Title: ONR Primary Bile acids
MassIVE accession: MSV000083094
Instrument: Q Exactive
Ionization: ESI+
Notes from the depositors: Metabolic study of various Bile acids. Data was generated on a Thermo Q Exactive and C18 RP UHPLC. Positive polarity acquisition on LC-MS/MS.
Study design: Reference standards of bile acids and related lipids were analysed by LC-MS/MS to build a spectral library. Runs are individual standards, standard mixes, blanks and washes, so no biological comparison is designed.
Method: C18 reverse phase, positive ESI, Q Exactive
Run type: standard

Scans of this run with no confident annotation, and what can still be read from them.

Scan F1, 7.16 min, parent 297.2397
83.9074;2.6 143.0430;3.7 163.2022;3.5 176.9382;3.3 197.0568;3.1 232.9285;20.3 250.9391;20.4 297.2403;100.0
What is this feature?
Likely inorganic or metal-containing ion. This scan alone may not settle the call.

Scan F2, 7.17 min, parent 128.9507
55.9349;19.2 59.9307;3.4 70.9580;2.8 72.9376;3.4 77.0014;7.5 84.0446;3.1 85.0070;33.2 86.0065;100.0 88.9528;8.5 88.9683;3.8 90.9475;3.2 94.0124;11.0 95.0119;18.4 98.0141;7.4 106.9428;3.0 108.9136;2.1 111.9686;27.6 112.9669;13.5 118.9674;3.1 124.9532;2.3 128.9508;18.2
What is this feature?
Likely inorganic or metal-containing ion.

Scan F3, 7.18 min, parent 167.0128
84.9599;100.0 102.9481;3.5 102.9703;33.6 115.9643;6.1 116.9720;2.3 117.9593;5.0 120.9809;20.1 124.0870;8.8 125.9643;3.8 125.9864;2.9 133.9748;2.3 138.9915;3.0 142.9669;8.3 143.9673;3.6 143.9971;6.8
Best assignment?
Likely inorganic or metal-containing ion.
